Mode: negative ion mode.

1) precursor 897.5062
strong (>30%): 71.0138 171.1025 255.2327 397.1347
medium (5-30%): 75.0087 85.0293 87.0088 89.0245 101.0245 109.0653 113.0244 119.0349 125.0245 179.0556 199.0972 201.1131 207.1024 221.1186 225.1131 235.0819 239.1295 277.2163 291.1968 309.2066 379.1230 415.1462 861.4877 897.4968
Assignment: C43H77O19-; most likely C43H78O19 as [M-H]-. No structure assigned. Collision energy 27.5.
Peak formulas, by exact mass: 71.0138 C3H3O2-; 75.0087 C2H3O3-; 85.0293 C4H5O2-; 87.0088 C3H3O3-; 89.0245 C3H5O3-; 101.0245 C4H5O3-; 109.0653 C7H9O-; 113.0244 C5H5O3-; 119.0349 C4H7O4-; 125.0245 C6H5O3-; 171.1025 C9H15O3-; 179.0556 C6H11O6-; 199.0972 C10H15O4-; 201.1131 C10H17O4-; 207.1024 C12H15O3-; 221.1186 C13H17O3-; 225.1131 C12H17O4-; 235.0819 C9H15O7-; 239.1295 C13H19O4-; 255.2327 C16H31O2-; 291.1968 C18H27O3-; 309.2066 C18H29O4-; 397.1347 C15H25O12-; 415.1462 C15H27O13-; 861.4877 C43H73O17- (loss of 2 H2O)

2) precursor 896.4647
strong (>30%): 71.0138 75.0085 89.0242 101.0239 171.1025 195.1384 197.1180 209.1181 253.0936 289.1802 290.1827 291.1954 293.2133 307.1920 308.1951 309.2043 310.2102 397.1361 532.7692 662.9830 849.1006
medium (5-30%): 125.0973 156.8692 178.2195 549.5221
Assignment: Best ion formula, uncertain: C45H70NO17-. Collision energy 27.5.

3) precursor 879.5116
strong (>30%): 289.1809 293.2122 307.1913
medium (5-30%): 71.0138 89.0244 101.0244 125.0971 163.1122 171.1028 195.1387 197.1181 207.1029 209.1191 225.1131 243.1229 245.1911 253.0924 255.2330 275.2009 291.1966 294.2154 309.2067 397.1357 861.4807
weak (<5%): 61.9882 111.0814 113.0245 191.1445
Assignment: By mass alone: 171.1028 C9H15O3-, 125.0971 C8H13O-, 101.0244 C4H5O3-, 89.0244 C3H5O3-, 71.0138 C3H3O2-. Collision energy 27.5.

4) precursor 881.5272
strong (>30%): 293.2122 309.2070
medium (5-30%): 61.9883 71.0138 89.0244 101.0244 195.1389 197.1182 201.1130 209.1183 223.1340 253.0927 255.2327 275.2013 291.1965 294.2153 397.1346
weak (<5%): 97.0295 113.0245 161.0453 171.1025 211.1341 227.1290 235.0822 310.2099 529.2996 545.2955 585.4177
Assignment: By mass alone: 101.0244 C4H5O3-, 89.0244 C3H5O3-, 71.0138 C3H3O2-. Collision energy 27.5.

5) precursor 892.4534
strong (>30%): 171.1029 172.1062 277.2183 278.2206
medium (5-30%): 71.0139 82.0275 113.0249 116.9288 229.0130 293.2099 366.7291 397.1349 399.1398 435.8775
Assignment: By mass alone: 171.1029 C9H15O3-, 113.0249 C5H5O3-, 71.0139 C3H3O2-. Possible markers: 113.0249 (hexuronic acid or hexose fragment). Collision energy 27.5.

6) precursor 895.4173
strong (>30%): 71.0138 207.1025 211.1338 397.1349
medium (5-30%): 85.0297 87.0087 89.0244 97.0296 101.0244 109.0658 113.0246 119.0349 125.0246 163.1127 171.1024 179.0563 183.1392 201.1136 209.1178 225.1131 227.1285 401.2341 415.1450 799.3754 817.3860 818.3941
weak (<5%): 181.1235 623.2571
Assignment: By mass alone: 163.1127 C11H15O-, 125.0246 C6H5O3-, 113.0246 C5H5O3-, 109.0658 C7H9O-, 101.0244 C4H5O3-, 97.0296 C5H5O2-, 89.0244 C3H5O3-, 87.0087 C3H3O3-, 85.0297 C4H5O2-, 71.0138 C3H3O2-. Possible markers: 89.0244 (lactate). Collision energy 27.5.

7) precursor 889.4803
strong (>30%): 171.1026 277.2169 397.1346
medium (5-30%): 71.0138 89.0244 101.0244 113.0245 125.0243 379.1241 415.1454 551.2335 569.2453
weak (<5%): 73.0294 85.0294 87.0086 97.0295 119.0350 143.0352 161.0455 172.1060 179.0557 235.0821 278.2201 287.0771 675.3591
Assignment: Best ion formula, uncertain: C44H73O18-. Collision energy 27.5.
Peak formulas, by exact mass: 71.0138 C3H3O2-; 85.0294 C4H5O2-; 87.0086 C3H3O3-; 89.0244 C3H5O3-; 101.0244 C4H5O3-; 113.0245 C5H5O3-; 125.0243 C6H5O3-; 171.1026 C9H15O3-; 179.0557 C6H11O6-; 235.0821 C9H15O7-; 277.2169 C18H29O2-; 379.1241 C15H23O11-; 397.1346 C15H25O12-; 415.1454 C15H27O13-; 569.2453 C24H41O15-

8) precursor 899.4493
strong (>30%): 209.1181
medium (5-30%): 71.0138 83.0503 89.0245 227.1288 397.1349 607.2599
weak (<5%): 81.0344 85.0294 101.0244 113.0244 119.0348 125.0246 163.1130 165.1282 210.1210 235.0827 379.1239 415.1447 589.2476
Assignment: By mass alone: 89.0245 C3H5O3-, 83.0503 C5H7O-, 71.0138 C3H3O2-. Collision energy 27.5.

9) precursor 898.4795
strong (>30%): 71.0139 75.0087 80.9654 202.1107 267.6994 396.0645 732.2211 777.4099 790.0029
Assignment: Best ion formula, uncertain: C45H72NO17-. Much of the strong signal is not assigned to this ion. Collision energy 27.5.

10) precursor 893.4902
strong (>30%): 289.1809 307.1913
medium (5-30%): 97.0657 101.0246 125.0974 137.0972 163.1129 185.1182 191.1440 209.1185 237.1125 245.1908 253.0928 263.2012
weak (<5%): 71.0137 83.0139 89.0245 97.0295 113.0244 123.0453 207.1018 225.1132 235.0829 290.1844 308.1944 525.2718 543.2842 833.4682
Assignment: By mass alone: 163.1129 C11H15O-, 137.0972 C9H13O-, 125.0974 C8H13O-, 101.0246 C4H5O3-, 97.0657 C6H9O-. Collision energy 27.5.

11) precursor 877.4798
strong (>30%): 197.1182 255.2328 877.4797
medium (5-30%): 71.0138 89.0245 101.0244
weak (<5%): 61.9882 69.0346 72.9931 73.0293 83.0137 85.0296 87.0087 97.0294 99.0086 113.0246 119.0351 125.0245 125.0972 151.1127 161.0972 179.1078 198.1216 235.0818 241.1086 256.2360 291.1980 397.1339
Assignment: Best ion formula, uncertain: C43H73O18-. Collision energy 27.5.
Peak formulas, by exact mass: 69.0346 C4H5O-; 71.0138 C3H3O2-; 73.0293 C3H5O2-; 85.0296 C4H5O2-; 87.0087 C3H3O3-; 89.0245 C3H5O3-; 97.0294 C5H5O2-; 101.0244 C4H5O3-; 113.0246 C5H5O3-; 125.0245 C6H5O3-; 161.0972 C11H13O-; 179.1078 C11H15O2-; 197.1182 C11H17O3-; 255.2328 C16H31O2-; 877.4797 precursor

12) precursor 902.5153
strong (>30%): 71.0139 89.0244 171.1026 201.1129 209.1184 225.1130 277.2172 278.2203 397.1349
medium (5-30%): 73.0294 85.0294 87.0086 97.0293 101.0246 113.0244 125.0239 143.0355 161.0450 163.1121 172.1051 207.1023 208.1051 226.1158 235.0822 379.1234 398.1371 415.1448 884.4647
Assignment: By mass alone: 171.1026 C9H15O3-, 143.0355 C6H7O4-, 113.0244 C5H5O3-, 101.0246 C4H5O3-, 97.0293 C5H5O2-, 89.0244 C3H5O3-, 87.0086 C3H3O3-, 85.0294 C4H5O2-, 73.0294 C3H5O2-, 71.0139 C3H3O2-. Possible markers: 113.0244 (hexuronic acid or hexose fragment), 89.0244 (lactate). Collision energy 27.5.

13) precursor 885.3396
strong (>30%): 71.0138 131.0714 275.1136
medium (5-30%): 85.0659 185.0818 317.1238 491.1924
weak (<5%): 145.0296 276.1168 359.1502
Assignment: By mass alone: 131.0714 C6H11O3-, 85.0659 C5H9O-, 71.0138 C3H3O2-. Collision energy 27.5.

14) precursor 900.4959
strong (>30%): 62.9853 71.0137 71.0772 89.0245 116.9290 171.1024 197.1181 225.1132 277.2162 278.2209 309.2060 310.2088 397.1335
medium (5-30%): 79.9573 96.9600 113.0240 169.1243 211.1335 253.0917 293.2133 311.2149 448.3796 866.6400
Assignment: By mass alone: 169.1243 C10H17O2-, 89.0245 C3H5O3-, 71.0137 C3H3O2-. Possible markers: 89.0245 (lactate). Collision energy 27.5.

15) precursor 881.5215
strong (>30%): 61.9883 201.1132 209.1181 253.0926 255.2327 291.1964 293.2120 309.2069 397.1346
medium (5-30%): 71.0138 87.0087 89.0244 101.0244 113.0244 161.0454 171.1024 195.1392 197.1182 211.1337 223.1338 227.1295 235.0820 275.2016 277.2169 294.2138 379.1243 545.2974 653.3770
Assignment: By mass alone: 113.0244 C5H5O3-, 101.0244 C4H5O3-, 89.0244 C3H5O3-, 87.0087 C3H3O3-, 71.0138 C3H3O2-. Possible markers: 89.0244 (lactate). Collision energy 27.5.

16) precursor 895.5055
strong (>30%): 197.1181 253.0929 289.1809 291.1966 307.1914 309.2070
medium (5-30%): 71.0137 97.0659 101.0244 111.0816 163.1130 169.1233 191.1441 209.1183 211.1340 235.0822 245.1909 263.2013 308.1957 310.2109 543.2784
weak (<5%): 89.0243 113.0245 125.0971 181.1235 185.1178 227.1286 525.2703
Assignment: By mass alone: 163.1130 C11H15O-, 111.0816 C7H11O-, 101.0244 C4H5O3-, 97.0659 C6H9O-, 71.0137 C3H3O2-. Collision energy 27.5.

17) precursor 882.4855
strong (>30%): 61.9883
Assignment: Best ion formula, uncertain: C45H72NO16-. Collision energy 27.5.

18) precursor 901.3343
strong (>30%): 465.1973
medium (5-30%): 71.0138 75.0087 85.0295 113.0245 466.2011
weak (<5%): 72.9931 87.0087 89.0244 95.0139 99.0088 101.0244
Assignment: Best ion formula, uncertain: C41H57O22-. Collision energy 27.5.
Peak formulas, by exact mass: 71.0138 C3H3O2-; 75.0087 C2H3O3-; 85.0295 C4H5O2-; 87.0087 C3H3O3-; 99.0088 C4H3O3-; 113.0245 C5H5O3-; 465.1973 C20H33O12-

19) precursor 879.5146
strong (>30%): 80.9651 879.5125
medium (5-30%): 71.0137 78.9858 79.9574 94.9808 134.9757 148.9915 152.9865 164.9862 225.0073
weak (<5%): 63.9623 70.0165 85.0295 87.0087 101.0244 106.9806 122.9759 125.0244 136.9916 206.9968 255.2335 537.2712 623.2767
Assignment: Best ion formula, uncertain: C44H79O15S-. Collision energy 27.5.
Peak formulas, by exact mass: 71.0137 C3H3O2-; 78.9858 CH3O2S-; 80.9651 HO3S-; 94.9808 CH3O3S-; 106.9806 C2H3O3S-; 122.9759 C2H3O4S-; 125.0244 C6H5O3-; 134.9757 C3H3O4S-; 148.9915 C4H5O4S-; 152.9865 C3H5O5S-; 164.9862 C4H5O5S-; 225.0073 C6H9O7S-; 879.5125 precursor

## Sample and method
Species named by the depositors: Robinia pseudoacacia
Mass spectrometer: Q Exactive
Dataset: Reference metabolome of Robinia pseudoacacia, several tissues, redundant spectra removed
